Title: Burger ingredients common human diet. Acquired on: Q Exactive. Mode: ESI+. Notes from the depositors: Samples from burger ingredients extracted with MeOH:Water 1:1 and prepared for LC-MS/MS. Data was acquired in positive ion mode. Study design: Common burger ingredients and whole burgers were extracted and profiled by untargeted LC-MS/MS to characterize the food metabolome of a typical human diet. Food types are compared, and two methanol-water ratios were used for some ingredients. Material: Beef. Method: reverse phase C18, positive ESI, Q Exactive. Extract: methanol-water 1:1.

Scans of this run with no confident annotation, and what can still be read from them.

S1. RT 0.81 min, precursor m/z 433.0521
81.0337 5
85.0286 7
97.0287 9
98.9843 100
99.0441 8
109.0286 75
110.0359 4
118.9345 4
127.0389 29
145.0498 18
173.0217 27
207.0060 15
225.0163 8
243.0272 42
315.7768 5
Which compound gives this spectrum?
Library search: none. Ranked ion formulas (unconfirmed): C20H18O7PS+ 0.37; C9H23O15P2+ 0.13.

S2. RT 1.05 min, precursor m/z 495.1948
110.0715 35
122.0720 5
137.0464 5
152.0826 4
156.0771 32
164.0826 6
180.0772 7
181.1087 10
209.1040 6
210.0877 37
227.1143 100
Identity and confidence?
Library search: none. Formula: undetermined.

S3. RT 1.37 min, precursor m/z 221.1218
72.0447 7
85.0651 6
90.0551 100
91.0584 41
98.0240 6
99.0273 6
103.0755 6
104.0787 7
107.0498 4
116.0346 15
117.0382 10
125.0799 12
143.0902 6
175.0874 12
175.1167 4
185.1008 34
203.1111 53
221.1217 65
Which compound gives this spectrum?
Composition C9H18NO5+; not identified further. The selected precursor is its M+1 isotope peak.

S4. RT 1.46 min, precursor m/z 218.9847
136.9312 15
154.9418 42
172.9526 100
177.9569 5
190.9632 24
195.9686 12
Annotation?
Reads as inorganic or metal-containing ion. Estimated probability 0.80.

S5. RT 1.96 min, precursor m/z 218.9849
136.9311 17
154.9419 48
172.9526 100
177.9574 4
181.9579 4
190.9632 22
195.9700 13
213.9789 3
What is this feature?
Reads as inorganic or metal-containing ion. Estimated probability 0.80.

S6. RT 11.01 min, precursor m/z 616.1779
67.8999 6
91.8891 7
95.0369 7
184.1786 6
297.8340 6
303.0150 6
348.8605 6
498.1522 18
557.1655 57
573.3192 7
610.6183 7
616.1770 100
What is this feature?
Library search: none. Ranked ion formulas (unconfirmed): C28H30N3O13+ 0.12.

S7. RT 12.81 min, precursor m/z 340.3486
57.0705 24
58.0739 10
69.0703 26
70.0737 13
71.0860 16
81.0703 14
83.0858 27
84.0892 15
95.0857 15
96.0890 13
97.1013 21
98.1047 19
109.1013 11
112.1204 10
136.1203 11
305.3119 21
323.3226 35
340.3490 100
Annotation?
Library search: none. Formula: undetermined. Precursor loses NH3 to 323.3226, H2O + NH3 to 305.3119.

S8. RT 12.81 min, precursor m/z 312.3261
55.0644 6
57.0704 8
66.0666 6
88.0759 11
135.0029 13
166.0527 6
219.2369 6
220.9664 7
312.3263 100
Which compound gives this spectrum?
Tentative composition C20H42NO+.

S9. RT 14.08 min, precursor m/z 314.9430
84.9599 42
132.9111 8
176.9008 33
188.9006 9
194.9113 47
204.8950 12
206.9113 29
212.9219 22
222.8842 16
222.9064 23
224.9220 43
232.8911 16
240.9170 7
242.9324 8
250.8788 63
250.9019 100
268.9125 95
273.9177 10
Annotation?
Reads as inorganic or metal-containing ion. Estimated probability 0.80.
